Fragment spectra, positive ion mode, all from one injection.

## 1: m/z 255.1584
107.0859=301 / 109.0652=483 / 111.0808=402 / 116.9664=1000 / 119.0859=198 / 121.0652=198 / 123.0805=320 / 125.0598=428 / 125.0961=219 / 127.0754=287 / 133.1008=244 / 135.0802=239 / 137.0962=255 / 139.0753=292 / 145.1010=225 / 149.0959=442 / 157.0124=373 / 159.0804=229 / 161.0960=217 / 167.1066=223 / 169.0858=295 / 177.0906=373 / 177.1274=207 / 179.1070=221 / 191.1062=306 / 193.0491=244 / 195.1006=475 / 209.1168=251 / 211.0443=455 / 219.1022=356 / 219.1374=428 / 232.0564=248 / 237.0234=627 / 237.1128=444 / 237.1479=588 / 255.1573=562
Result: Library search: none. Formula: undetermined. Small ions: 137.0962 C9H13O+, 133.1008 C10H13+, 127.0754 C7H11O2+, 125.0961 C8H13O+, 125.0598 C7H9O2+, 123.0805 C8H11O+, 121.0652 C8H9O+, 119.0859 C9H11+, 111.0808 C7H11O+, 109.0652 C7H9O+, 107.0859 C8H11+. Elutes at 2.1 min.

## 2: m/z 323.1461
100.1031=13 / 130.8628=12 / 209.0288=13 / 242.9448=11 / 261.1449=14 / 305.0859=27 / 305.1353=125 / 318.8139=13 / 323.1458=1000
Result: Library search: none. Formula: undetermined. Elutes at 0.9 min.

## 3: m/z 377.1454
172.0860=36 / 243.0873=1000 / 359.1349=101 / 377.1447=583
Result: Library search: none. Formula: undetermined. Elutes at 2.0 min.

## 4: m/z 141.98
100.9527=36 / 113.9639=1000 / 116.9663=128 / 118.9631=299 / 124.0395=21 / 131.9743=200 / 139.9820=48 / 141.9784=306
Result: Likely inorganic or metal-containing ion. Elutes at 0.8 min.

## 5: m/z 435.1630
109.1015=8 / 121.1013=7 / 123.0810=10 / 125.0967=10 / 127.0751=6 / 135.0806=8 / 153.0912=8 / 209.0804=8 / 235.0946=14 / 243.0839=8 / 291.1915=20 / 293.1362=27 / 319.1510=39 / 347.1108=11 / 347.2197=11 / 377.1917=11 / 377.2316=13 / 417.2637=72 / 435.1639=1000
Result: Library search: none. Formula: undetermined. Small ions: 135.0806 C9H11O+, 125.0967 C8H13O+, 123.0810 C8H11O+, 109.1015 C8H13+. Elutes at 3.7 min.

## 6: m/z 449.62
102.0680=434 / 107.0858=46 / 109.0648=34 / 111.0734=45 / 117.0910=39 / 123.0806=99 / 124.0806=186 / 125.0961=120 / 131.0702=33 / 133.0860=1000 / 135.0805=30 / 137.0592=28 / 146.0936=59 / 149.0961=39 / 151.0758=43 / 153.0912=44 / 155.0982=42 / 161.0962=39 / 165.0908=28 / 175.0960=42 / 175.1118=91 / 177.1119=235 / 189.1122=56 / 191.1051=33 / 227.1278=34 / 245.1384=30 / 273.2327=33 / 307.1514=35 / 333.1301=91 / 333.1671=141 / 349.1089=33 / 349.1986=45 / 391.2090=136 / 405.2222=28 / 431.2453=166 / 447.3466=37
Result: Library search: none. Formula: undetermined. Small ions: 133.0860 C6H13O3+, 125.0961 C8H13O+, 123.0806 C8H11O+. Commonly read as 133.0860 (polyethylene glycol unit), though other structures fit. Elutes at 3.4 min.

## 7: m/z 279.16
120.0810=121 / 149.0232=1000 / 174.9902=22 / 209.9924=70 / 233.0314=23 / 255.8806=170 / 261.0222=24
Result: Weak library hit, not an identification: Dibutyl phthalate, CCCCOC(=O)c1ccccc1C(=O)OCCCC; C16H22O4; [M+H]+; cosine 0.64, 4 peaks. Formula: undetermined. Small ions: 120.0810 C8H10N+. Elutes at 0.5 min.

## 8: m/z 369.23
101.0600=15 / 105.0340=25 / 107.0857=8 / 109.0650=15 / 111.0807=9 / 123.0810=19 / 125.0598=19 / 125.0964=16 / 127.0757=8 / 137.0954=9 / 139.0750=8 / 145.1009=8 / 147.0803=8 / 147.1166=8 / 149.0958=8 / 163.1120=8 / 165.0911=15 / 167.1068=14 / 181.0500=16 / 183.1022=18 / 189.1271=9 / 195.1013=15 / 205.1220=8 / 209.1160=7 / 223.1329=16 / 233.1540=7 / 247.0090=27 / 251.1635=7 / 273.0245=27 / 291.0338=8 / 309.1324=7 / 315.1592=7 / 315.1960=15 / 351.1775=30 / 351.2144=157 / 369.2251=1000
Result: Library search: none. Formula: undetermined. Small ions: 147.1166 C11H15+, 145.1009 C11H13+, 127.0757 C7H11O2+, 125.0964 C8H13O+, 125.0598 C7H9O2+, 123.0810 C8H11O+, 111.0807 C7H11O+, 109.0650 C7H9O+, 107.0857 C8H11+, 101.0600 C5H9O2+. Elutes at 2.7 min.

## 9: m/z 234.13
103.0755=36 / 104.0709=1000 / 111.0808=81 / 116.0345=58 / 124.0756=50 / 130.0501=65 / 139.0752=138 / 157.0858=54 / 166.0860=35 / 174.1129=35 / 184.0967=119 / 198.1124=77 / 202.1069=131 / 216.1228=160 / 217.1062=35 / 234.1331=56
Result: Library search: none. Formula: undetermined. Elutes at 0.9 min.

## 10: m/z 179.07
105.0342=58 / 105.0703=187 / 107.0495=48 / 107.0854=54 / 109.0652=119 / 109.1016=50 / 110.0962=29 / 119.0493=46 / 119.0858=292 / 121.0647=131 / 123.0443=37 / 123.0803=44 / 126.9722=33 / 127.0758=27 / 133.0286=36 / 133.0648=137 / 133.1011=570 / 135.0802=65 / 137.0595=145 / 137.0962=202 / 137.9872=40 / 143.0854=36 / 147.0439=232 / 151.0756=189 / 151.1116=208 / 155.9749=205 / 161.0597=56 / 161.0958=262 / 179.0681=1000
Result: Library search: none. Formula: undetermined. Small ions: 123.0443 C7H7O2+, 119.0858 C9H11+, 109.0652 C7H9O+, 107.0854 C8H11+, 107.0495 C7H7O+, 105.0703 C8H9+. Elutes at 0.6 min.

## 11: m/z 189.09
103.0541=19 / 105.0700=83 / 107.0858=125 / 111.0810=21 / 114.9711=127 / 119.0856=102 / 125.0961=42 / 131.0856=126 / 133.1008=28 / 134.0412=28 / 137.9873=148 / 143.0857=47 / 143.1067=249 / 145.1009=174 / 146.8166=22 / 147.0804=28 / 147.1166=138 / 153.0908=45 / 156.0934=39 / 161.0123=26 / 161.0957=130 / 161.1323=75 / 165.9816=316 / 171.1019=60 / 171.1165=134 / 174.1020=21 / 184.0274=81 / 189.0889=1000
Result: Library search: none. Formula: undetermined. Small ions: 145.1009 C11H13+, 143.0857 C11H11+, 133.1008 C10H13+, 131.0856 C10H11+, 125.0961 C8H13O+, 119.0856 C9H11+, 111.0810 C7H11O+, 107.0858 C8H11+, 105.0700 C8H9+, 103.0541 C8H7+. Elutes at 2.1 min.

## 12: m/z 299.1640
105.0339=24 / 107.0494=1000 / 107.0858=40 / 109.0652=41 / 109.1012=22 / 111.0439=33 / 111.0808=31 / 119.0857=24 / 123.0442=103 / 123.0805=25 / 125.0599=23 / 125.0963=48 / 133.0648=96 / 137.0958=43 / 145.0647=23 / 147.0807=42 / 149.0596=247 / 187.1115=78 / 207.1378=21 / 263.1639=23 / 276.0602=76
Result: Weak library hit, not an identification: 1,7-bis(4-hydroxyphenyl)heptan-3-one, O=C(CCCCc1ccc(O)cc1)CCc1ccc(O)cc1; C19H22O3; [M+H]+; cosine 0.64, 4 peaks. Formula: undetermined. Small ions: 123.0442 C7H7O2+, 107.0494 C7H7O+. Elutes at 3.1 min.

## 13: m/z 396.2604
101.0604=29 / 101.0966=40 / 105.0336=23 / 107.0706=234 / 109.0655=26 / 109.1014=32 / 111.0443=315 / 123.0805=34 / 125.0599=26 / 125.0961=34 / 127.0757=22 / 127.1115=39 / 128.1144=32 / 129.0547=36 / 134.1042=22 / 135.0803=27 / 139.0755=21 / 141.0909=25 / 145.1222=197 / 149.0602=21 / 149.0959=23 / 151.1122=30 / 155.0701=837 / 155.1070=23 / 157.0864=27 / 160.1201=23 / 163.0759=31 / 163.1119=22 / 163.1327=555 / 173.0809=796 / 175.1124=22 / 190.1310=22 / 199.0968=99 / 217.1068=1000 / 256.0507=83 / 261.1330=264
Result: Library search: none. Formula: undetermined. Small ions: 163.1327 C8H19O3+, 111.0443 C6H7O2+, 107.0706 C4H11O3+. Elutes at 3.8 min.

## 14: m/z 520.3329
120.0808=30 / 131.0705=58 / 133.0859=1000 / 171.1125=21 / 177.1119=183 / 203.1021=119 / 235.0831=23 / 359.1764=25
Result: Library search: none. Formula: undetermined. Small ions: 133.0859 C6H13O3+, 131.0705 C6H11O3+. Commonly read as 133.0859 (polyethylene glycol unit), though other structures fit. Elutes at 2.2 min.

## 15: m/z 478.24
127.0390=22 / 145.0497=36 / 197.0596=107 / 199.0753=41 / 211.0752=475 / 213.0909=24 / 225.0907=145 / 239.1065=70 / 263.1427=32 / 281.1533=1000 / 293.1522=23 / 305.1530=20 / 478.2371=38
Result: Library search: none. Formula: undetermined. Elutes at 3.5 min.

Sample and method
Listed for the study as a whole: Homo sapiens, Felis catus
Mass spectrometer: qExactive
Method: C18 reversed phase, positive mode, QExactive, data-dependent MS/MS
Extract: 70% methanol swab extract
Dataset: Fermentation Festival Samples GNPS
Keywords: Fermentation
